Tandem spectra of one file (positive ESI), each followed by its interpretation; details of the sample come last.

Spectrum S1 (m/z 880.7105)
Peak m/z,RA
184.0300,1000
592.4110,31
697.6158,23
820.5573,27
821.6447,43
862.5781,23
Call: [M+H]+ of PC O-44:4, C52H98NO7P. This scan alone may not settle the call. (p = 0.93). Eluted at 24.1 min.

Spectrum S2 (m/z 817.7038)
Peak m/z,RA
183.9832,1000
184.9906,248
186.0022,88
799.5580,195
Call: Ion formula probably C47H96N2O6P+. The selected precursor is its M+2 isotope peak. Eluted at 24.1 min.

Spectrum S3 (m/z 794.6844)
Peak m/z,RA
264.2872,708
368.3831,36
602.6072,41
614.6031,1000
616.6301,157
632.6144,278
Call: Ion formula C48H92NO7+; adduct and structure open. This scan alone may not settle the call. Eluted at 24.2 min.

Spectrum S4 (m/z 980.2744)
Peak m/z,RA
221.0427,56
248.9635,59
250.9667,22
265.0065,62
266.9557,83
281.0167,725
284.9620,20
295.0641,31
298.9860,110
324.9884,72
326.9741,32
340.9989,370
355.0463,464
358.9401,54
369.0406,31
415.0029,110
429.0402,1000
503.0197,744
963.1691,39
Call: Likely siloxane background ion. This scan alone may not settle the call. (p = 0.93). Eluted at 24.4 min.

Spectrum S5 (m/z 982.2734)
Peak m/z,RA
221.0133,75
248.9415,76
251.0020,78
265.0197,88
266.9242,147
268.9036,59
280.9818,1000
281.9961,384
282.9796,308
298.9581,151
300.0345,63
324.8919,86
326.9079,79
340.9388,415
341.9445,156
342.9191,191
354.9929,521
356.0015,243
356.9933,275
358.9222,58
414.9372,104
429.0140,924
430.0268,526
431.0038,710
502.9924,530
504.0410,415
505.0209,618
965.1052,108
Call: Likely siloxane background ion. This scan alone may not settle the call. (p = 0.93). Eluted at 24.4 min.

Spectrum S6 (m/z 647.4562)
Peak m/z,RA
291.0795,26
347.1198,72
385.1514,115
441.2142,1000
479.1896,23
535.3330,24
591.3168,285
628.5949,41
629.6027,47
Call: Ion formula C42H64O3P+; adduct and structure open. This scan alone may not settle the call. Eluted at 24.4 min.

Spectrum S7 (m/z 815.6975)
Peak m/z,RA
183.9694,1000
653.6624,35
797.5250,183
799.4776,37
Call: Ion formula probably C47H96N2O6P+. Some main peaks are unassigned, so the spectrum may be mixed. Eluted at 24.5 min.

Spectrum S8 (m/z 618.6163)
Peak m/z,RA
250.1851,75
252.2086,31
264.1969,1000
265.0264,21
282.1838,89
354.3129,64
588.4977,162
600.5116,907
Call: Ion formula C41H80NO2+; adduct and structure open. This scan alone may not settle the call. Some main peaks are unassigned, so the spectrum may be mixed. Eluted at 24.7 min.

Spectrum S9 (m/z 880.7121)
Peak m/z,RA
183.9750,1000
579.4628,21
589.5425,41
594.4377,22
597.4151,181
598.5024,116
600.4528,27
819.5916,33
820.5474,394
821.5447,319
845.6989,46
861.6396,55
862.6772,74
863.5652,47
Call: Ion formula probably C52H99NO7P+. This scan alone may not settle the call. Eluted at 24.7 min.

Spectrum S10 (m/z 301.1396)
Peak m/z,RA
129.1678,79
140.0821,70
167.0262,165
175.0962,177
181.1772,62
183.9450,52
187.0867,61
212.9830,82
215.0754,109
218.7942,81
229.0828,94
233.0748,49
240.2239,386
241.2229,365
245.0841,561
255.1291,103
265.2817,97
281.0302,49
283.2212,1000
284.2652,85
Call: Ion formula probably C16H22NaO4+. This scan alone may not settle the call. Eluted at 24.8 min.

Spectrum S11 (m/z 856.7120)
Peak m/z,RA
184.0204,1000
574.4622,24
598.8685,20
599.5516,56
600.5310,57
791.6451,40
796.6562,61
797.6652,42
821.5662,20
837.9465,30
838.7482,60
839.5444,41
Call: Ion formula probably C50H99NO7P+. This scan alone may not settle the call. Some main peaks are unassigned, so the spectrum may be mixed. Eluted at 24.8 min.

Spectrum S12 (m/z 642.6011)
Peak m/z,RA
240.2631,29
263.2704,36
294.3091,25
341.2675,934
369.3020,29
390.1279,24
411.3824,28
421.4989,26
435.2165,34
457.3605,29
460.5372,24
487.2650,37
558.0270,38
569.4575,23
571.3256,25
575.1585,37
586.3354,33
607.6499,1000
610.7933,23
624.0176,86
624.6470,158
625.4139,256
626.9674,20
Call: Ion formula probably C39H80NO5+. Eluted at 24.9 min.

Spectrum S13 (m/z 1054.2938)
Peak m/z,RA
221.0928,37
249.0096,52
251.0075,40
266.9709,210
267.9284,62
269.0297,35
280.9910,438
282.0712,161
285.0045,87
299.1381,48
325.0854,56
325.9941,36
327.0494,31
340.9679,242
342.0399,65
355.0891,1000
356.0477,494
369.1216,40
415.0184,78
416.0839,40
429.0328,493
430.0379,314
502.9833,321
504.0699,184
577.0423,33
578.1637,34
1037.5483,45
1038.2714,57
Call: Likely siloxane background ion. This scan alone may not settle the call. (p = 0.93). Eluted at 25.0 min.

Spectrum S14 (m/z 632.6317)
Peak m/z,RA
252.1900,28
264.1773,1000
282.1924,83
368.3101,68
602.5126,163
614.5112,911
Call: Ion formula probably C42H82NO2+. This scan alone may not settle the call. Some main peaks are unassigned, so the spectrum may be mixed. Eluted at 25.2 min.

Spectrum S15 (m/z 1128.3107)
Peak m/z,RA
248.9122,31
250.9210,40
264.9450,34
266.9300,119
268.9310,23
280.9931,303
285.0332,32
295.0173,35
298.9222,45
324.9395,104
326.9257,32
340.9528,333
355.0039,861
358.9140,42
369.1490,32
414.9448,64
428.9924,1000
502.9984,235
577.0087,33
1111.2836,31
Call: Likely siloxane background ion. This scan alone may not settle the call. (p = 0.93). Eluted at 25.2 min.

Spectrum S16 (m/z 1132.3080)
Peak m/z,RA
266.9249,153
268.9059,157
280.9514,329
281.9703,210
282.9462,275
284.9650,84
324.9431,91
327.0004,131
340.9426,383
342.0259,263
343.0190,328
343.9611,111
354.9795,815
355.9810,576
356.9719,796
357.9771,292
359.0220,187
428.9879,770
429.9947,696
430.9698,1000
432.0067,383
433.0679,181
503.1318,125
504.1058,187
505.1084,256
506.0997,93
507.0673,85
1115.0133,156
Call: Likely siloxane background ion. This scan alone may not settle the call. (p = 0.93). Eluted at 25.3 min.

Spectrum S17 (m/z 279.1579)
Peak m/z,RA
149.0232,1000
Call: Likely formula C16H22O4 ([M+H]+, ion C16H23O4+). (p = 0.88). Eluted at 25.4 min.
Structure candidates for C16H22O4 [M+H]+, most likely first: Dibutyl phthalate, CCCCOC(=O)c1ccccc1C(=O)OCCCC 0.18; Diisobutyl phthalate, CC(C)COC(=O)c1ccccc1C(=O)OCC(C)C 0.06; Octyl hydrogen phthalate, CCCCCCCCOC(=O)c1ccccc1C(=O)O 0.06; not listed 0.70
Peak assignments: 149.0232 C8H5O3+

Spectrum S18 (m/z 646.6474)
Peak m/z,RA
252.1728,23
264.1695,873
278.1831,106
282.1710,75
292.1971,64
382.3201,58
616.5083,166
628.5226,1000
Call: Ion formula C43H84NO2+; adduct and structure open. This scan alone may not settle the call. Some main peaks are unassigned, so the spectrum may be mixed. Eluted at 25.5 min.

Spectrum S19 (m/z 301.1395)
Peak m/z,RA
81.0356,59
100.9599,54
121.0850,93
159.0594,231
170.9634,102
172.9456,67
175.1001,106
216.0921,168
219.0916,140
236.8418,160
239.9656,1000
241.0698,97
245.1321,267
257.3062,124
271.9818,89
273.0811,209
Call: Ion formula probably C16H22NaO4+. This scan alone may not settle the call. Eluted at 25.5 min.

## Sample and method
Instrument: LTQ Velos ETD
Method: LC-MS/MS lipidomics positive mode
Run type: pooled QC
Data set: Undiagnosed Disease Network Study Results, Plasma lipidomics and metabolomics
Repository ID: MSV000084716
